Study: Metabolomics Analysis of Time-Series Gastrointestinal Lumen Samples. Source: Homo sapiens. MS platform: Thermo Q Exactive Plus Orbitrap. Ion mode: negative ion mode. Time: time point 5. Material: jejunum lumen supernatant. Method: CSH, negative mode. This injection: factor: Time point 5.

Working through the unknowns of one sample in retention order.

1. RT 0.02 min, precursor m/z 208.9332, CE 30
strong (>30%): 154.9457 172.9563 [C7H3Cl2O- (HCl lost)]
medium (5-30%): 92.8081 109.7979 165.7351 174.5153 202.9763
Tentative composition C7H4Cl3O-.

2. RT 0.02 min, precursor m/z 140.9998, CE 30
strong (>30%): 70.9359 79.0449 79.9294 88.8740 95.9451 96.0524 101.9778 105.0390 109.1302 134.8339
Likely inorganic or metal-containing ion. The spectrum may be mixed.

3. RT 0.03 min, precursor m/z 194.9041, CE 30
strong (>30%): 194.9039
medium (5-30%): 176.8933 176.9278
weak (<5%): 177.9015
Likely inorganic or metal-containing ion.

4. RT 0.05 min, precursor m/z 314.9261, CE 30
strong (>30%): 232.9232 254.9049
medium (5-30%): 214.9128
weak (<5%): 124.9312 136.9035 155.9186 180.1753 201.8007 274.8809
Likely inorganic or metal-containing ion.

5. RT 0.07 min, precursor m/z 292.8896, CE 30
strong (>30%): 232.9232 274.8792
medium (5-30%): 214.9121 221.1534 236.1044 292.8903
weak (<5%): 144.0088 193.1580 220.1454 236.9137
Likely inorganic or metal-containing ion. The spectrum may be mixed.

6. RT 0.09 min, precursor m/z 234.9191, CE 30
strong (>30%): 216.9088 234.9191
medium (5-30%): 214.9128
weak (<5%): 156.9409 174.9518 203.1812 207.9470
Losses from the precursor: H2O to 216.9088, HF to 214.9128.

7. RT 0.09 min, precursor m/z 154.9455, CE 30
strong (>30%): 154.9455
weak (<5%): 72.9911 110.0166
Tentative composition C7HCl2-. Possibly formed in the source.

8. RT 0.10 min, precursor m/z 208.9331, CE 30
strong (>30%): 154.9455 172.9560 [C7H3Cl2O- (HCl lost)] 201.3485
medium (5-30%): 110.3086 164.3987 192.8127 201.3277
Ion C7H4Cl3O-, likely [M-H]- of C7H5Cl3O; structure open.

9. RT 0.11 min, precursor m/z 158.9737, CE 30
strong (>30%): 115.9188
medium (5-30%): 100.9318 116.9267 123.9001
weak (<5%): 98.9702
Likely inorganic or metal-containing ion.

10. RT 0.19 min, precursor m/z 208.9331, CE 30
strong (>30%): 154.9455 172.9563 [C7H3Cl2O- (HCl lost)]
medium (5-30%): 201.3490
Ion formula C7H4Cl3O-; adduct and structure open. A better scan would help confirm this.

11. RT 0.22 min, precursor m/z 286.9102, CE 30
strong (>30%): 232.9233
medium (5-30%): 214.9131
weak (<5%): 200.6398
Likely metal adduct ion.

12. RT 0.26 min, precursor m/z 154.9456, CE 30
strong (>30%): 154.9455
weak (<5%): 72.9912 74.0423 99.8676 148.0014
Tentative composition C7HCl2-. Possibly formed in the source.

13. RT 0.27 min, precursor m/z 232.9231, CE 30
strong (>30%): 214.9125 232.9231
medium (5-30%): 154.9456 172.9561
Likely inorganic or metal-containing ion.

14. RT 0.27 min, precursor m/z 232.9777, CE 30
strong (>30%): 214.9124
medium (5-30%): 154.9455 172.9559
Likely inorganic or metal-containing ion. The spectrum may be mixed.

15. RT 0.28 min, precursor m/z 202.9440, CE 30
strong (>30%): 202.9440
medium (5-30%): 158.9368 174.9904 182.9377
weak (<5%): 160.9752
Likely inorganic or metal-containing ion.
